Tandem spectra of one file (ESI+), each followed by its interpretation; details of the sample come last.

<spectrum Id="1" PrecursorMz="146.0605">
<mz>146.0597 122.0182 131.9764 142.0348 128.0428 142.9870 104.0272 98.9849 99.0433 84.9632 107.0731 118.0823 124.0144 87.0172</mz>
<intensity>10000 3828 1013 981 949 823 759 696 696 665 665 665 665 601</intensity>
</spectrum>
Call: The ion is C9H8NO+. This scan alone may not settle the call. RT = 127 s

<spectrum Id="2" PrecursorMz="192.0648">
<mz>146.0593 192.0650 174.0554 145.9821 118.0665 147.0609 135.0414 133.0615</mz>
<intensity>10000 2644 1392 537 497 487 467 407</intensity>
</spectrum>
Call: [M+H]+ of C10H9NO3, probably (2-oxo-2,3-dihydro-1H-indol-3-yl)acetic acid, O=C(O)CC1C(O)=Nc2ccccc21. Class: Indoles and derivatives. This scan alone may not settle the call. Estimated probability 0.73. RT = 128 s.
Ranked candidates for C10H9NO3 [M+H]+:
(2-oxo-2,3-dihydro-1H-indol-3-yl)acetic acid, O=C(O)CC1C(O)=Nc2ccccc21: 0.73
4-hydroxy-1,2-dihydroquinoline-2-carboxylic acid, O=C(O)C1C=C(O)c2ccccc2N1: 0.03
not listed: 0.24
Peak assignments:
146.0593: C9H8NO+ (CH2O2 lost)
174.0554: C10H8NO2+ (H2O lost)
192.0650: C10H10NO3+ (precursor)

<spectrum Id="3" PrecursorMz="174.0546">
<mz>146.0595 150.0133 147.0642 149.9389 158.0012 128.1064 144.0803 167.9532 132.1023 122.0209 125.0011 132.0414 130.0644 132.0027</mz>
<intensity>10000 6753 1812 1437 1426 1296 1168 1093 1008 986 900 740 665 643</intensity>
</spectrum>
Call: C10H8NO2+; most likely C10H7NO2 as [M+H]+. No structure assigned. Much of the strong signal is not assigned to this ion. RT = 130 s

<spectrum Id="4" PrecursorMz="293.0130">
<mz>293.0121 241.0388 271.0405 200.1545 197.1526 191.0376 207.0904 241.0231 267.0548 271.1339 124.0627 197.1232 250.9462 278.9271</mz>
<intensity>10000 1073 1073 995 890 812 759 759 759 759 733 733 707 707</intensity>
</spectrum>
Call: Tentative composition C9H10N4NaO2S2+. This scan alone may not settle the call. RT = 132 s

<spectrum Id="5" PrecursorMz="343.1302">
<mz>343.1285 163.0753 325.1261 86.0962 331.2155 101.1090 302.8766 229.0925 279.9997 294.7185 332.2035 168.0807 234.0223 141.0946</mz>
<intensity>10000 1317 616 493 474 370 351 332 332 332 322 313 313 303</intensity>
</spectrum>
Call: Tentative composition C18H19N2O5+. This scan alone may not settle the call. RT = 136 s

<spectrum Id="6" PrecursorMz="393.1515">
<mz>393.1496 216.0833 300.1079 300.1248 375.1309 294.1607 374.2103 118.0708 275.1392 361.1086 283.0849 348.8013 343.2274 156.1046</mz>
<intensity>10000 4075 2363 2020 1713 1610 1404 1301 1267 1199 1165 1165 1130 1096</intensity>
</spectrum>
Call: Tentative composition C16H21N6O6+. This scan alone may not settle the call. RT = 136 s

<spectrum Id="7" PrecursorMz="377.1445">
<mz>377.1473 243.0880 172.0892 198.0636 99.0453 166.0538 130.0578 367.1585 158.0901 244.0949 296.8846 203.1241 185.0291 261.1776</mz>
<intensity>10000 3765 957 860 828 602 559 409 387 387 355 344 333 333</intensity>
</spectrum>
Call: [M+H]+ of C17H20N4O6; best candidate, uncertain: Riboflavin, Cc1cc2nc3c(=O)[nH]c(=O)nc-3n(CC(O)C(O)C(O)CO)c2cc1C. Estimated probability 0.56. RT = 137 s.
Ranked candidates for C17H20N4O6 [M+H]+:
Riboflavin, Cc1cc2nc3c(=O)[nH]c(=O)nc-3n(CC(O)C(O)C(O)CO)c2cc1C: 0.56
Cc1ccc2c(nc3c(=O)[nH]c(=O)nc-3n2CC(O)C(O)C(O)CO)c1C: 0.08
not listed: 0.36
Peak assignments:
172.0892: C12H12O+•
198.0636: C8H10N2O4+•
377.1473: C17H21N4O6+ (precursor)

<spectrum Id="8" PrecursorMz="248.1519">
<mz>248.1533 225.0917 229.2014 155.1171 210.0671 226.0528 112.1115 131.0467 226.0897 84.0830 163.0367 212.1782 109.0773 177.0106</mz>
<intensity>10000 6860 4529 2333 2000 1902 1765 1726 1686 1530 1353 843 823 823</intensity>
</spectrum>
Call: Fragments with one fitting formula: 112.1115 C7H14N+. RT = 138 s

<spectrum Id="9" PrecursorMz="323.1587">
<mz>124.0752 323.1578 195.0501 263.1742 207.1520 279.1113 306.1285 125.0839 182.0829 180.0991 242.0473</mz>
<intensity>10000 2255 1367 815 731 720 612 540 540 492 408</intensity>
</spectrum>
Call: Tentative composition C16H23N2O5+. This scan alone may not settle the call. Estimated probability 0.77. RT = 141 s.
Peak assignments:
124.0752: C7H10NO+ (C9H13NO4 lost)
323.1578: C16H23N2O5+ (precursor)

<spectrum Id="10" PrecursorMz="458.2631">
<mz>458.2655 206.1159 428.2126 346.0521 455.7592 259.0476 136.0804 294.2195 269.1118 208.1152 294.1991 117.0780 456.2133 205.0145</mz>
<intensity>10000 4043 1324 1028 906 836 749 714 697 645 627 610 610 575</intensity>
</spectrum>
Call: C25H36N3O5+; most likely C25H35N3O5 as [M+H]+. No structure assigned. This scan alone may not settle the call. Estimated probability 0.76. RT = 143 s.
Ranked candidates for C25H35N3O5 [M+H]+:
O=C(CCc1ccc(O)c(O)c1)NCCCCNCCCNC(=O)CCc1cccc(O)c1 (in silico): 0.11
not listed: 0.89
Peak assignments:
259.0476: C13H9NO5+•
269.1118: C12H17N2O5+ (C13H19N lost)
294.1991: C21H26O+•
458.2655: C25H36N3O5+ (precursor)

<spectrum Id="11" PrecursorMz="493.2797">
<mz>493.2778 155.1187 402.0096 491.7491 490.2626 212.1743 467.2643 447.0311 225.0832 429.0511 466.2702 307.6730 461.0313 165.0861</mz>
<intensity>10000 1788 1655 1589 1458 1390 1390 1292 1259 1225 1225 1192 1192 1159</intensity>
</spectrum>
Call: The ion is C28H37N4O4+. This scan alone may not settle the call. RT = 145 s

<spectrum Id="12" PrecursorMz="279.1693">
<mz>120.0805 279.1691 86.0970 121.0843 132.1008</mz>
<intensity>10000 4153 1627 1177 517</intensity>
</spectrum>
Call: C15H23N2O3+; most likely C15H22N2O3 as [M+H]+. No structure assigned. This scan alone may not settle the call. Estimated probability 0.91. RT = 151 s.
Peak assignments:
86.0970: C5H12N+ (C10H11NO3 lost)
120.0805: C8H10N+ (C7H13NO3 lost)
279.1691: C15H23N2O3+ (precursor)

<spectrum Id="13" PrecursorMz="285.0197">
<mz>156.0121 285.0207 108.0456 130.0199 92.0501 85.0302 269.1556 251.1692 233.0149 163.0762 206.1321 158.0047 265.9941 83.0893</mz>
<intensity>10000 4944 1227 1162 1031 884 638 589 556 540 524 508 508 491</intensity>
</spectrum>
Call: [M+H]+ of C10H9ClN4O2S; best candidate, uncertain: Sulfachloropyridazine, Nc1ccc(S(=O)(=O)Nc2ccc(Cl)nn2)cc1. Estimated probability 0.56. RT = 151 s.
Ranked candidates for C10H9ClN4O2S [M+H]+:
Sulfachloropyridazine, Nc1ccc(S(=O)(=O)Nc2ccc(Cl)nn2)cc1: 0.56
Sulfaclozine, Nc1ccc(S(=O)(=O)Nc2cncc(Cl)n2)cc1: 0.37
sulfachlorpyrazine, Nc1ccc(S(=O)(=O)Nc2cnc(Cl)cn2)cc1: 0.03
not listed: 0.04
Peak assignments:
92.0501: C6H6N+ (C4H4ClN3O2S lost)
156.0121: C6H6NO2S+ (C4H4ClN3 lost)
285.0207: C10H10ClN4O2S+ (precursor)

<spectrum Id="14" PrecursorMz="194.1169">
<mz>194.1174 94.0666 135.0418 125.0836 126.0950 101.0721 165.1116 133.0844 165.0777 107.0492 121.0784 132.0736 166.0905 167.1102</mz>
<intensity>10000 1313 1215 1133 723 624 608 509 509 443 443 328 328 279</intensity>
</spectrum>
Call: Tentative composition C11H16NO2+. RT = 152 s

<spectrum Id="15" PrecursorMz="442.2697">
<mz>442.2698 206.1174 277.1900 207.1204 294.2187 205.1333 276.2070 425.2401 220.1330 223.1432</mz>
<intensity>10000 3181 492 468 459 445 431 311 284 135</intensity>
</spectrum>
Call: C25H36N3O4+; most likely C25H35N3O4 as [M+H]+. No structure assigned. Class: Phenols. Estimated probability 0.88. RT = 154 s.
Ranked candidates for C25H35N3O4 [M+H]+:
NCCCCN(CCCNC(=O)CCc1ccc(O)cc1)C(=O)CCc1ccc(O)cc1 (in silico): 0.11
O=C(CCc1ccc(O)cc1)NCCCCNCCCNC(=O)CCc1ccc(O)cc1 (in silico): 0.05
not listed: 0.84
Peak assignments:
205.1333: C12H17N2O+
206.1174: C12H16NO2+
220.1330: C13H18NO2+
223.1432: C12H19N2O2+
276.2070: C16H26N3O+ (C9H10O3 lost)
277.1900: C16H25N2O2+ (C9H11NO2 lost)
294.2187: C16H28N3O2+ (C9H8O2 lost)
442.2698: C25H36N3O4+ (precursor)

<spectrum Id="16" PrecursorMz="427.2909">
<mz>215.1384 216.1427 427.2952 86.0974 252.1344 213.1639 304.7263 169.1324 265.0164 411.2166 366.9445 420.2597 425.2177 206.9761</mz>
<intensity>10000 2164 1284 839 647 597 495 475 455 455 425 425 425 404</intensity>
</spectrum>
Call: Tentative composition C21H39N4O5+. Estimated probability 0.57. RT = 156 s.
Ranked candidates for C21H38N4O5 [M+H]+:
CC(C)CC(NC(=O)C(N)C(C)C)C(=O)N1CCCC1C(=O)NC(C(=O)O)C(C)C: 0.11
CCC(C)C(N)C(=O)NC(C(=O)N1CCCC1C(=O)NC(C(=O)O)C(C)C)C(C)C (in silico): 0.04
not listed: 0.85
Peak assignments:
86.0974: C5H12N+
213.1639: C16H21+
215.1384: C10H19N2O3+
252.1344: C12H18N3O3+ (C9H21NO2 lost)
427.2952: C21H39N4O5+ (precursor)

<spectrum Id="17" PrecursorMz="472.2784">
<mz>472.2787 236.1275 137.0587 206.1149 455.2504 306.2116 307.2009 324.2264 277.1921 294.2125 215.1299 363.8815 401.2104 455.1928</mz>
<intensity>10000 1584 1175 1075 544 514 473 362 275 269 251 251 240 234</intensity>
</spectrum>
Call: C26H38N3O5+; most likely C26H37N3O5 as [M+H]+. No structure assigned. Class: Phenols. This scan alone may not settle the call. Estimated probability 0.86. RT = 157 s.
Peak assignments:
137.0587: C6H7N3O+•
215.1299: C14H17NO+•
236.1275: C13H18NO3+
277.1921: C16H25N2O2+ (C10H13NO3 lost)
307.2009: C17H27N2O3+ (C9H11NO2 lost)
324.2264: C17H30N3O3+ (C9H8O2 lost)
472.2787: C26H38N3O5+ (precursor)

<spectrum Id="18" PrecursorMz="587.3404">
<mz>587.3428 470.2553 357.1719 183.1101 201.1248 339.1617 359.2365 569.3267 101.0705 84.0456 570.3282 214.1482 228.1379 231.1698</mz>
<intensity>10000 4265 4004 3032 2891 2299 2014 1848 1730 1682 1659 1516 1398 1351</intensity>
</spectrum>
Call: Tentative composition C26H47N6O9+. Estimated probability 0.55. RT = 159 s.
Peak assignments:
101.0705: C4H9N2O+
228.1379: C15H18NO+
231.1698: C11H23N2O3+
339.1617: C10H23N6O7+
357.1719: C10H25N6O8+
359.2365: C24H29N3+•
470.2553: C25H34N4O5+•
569.3267: C26H45N6O8+ (H2O lost)

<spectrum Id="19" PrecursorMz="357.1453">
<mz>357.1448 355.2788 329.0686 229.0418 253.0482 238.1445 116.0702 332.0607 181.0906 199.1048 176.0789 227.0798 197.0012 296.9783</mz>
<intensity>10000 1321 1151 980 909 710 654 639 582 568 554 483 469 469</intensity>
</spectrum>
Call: Tentative composition C19H21N2O5+. This scan alone may not settle the call. RT = 161 s

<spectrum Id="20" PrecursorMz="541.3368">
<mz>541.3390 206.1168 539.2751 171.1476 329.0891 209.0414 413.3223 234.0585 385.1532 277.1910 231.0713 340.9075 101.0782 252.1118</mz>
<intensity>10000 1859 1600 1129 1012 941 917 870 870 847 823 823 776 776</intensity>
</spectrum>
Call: Tentative composition C30H45N4O5+. This scan alone may not settle the call. RT = 162 s

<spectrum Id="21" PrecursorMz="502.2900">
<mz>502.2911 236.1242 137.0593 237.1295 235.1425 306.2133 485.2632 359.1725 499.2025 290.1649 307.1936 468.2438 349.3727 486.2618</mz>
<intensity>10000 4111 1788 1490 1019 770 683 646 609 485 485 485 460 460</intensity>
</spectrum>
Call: Tentative composition C27H40N3O6+. This scan alone may not settle the call. Estimated probability 0.79. RT = 163 s.
Peak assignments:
137.0593: C8H9O2+
236.1242: C8H18N3O5+
307.1936: C21H25NO+•
359.1725: C20H25NO5+•
485.2632: C27H37N2O6+ (NH3 lost)
486.2618: C26H36N3O6+ (CH4 lost)
502.2911: C27H40N3O6+ (precursor)

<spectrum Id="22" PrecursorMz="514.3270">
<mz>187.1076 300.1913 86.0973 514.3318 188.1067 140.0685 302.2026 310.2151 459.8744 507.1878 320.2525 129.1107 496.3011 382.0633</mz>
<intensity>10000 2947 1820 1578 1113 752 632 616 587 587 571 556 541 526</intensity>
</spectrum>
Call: Tentative composition C29H44N3O5+. Estimated probability 0.58. RT = 164 s.
Ranked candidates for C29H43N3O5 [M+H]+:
NPD67, CC(=O)C1(O)CCC2C3CCC4=CC(=NOCC(=O)NC5CCCCNC5=O)CCC4(C)C3CCC21C: 0.39
not listed: 0.61
Peak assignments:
86.0973: C5H12N+
187.1076: C8H15N2O3+
188.1067: C12H14NO+
300.1913: C14H26N3O4+
310.2151: C21H28NO+
514.3318: C29H44N3O5+ (precursor)

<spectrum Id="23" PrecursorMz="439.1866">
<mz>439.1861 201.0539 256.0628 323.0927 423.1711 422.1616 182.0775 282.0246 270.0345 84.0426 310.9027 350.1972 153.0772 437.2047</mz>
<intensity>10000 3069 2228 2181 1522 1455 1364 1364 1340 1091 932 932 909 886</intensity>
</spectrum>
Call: Tentative composition C24H27N2O6+. This scan alone may not settle the call. RT = 165 s

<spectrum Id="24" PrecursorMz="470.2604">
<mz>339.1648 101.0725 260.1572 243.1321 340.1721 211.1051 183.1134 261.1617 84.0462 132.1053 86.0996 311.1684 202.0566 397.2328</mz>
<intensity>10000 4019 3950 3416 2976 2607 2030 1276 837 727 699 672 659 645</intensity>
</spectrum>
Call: Tentative composition C21H36N5O7+. Estimated probability 0.55. RT = 166 s.
Peak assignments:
183.1134: C9H15N2O2+
202.0566: C5H8N5O4+
243.1321: C9H17N5O3+•
339.1648: C15H23N4O5+ (C6H13NO2 lost)
397.2328: C20H33N2O6+ (CH3N3O lost)

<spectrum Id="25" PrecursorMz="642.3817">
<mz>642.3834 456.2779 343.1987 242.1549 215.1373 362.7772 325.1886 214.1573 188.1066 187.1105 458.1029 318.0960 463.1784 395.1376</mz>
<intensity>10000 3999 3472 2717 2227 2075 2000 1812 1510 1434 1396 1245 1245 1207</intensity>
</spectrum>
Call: C29H52N7O9+; most likely C29H51N7O9 as [M+H]+. No structure assigned. This scan alone may not settle the call. Estimated probability 0.89. RT = 167 s.
Peak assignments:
187.1105: C11H13N3+•
188.1066: C12H14NO+
242.1549: C16H20NO+
343.1987: C15H27N4O5+
395.1376: C11H21N7O9+•
456.2779: C16H38N7O8+ (C13H14O lost)
642.3834: C29H52N7O9+ (precursor)

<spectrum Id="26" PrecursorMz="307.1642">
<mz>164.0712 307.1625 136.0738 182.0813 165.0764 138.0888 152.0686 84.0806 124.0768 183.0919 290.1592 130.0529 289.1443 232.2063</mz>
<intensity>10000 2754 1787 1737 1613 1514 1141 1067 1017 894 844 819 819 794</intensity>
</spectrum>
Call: C16H23N2O4+; most likely C16H22N2O4 as [M+H]+. No structure assigned. This scan alone may not settle the call. Estimated probability 0.77. RT = 171 s.
Peak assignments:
84.0806: C5H10N+
164.0712: C9H10NO2+ (C7H13NO2 lost)
182.0813: C9H12NO3+ (C7H11NO lost)
307.1625: C16H23N2O4+ (precursor)

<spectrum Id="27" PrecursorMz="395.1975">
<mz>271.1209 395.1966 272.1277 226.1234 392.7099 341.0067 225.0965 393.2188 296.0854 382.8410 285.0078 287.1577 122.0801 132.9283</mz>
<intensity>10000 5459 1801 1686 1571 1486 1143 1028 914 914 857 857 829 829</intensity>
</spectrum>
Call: Tentative composition C23H27N2O4+. This scan alone may not settle the call. Estimated probability 0.78. RT = 177 s.
Peak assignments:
226.1234: C15H16NO+ (C8H11NO3 lost)
271.1209: C16H17NO3+•
272.1277: C16H18NO3+ (C7H9NO lost)
395.1966: C23H27N2O4+ (precursor)

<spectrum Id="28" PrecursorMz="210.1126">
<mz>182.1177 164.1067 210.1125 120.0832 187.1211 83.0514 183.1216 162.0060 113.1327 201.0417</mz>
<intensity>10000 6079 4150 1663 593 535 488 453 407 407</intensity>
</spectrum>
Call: The ion is C11H16NO3+. This scan alone may not settle the call. Estimated probability 0.96. RT = 179 s.
Peak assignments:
164.1067: C10H14NO+ (CH2O2 lost)
182.1177: C10H16NO2+ (CO lost)
210.1125: C11H16NO3+ (precursor)

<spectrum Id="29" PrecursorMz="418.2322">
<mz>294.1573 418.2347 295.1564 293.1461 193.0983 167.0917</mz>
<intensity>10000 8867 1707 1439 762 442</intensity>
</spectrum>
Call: Tentative composition C23H28N7O+. This scan alone may not settle the call. Estimated probability 0.72. RT = 181 s.
Ranked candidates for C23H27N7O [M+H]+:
O=C1NCC2(CCCC2)n2c1cc1cnc(Nc3ccc(N4CCCCC4)cn3)nc12: 0.13
[C-]#[N+]c1c(C2CCNCC2)cc(Nc2cc(C)[nH]n2)nc1NCCOc1ccccc1: 0.05
not listed: 0.82
Peak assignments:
294.1573: C16H18N6+•
295.1564: C17H19N4O+ (C6H9N3 lost)
418.2347: C23H28N7O+ (precursor)

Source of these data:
Source: Homo sapiens
Acquired on: impact
Sample: extract: ethanol-water (9:1); time: day 6; method: C18 reverse phase, ESI positive, Maxis Impact HD; material: feces; clinical group: healthy
Title: Malawi Legume Study
Tags: Stool, metabolomics
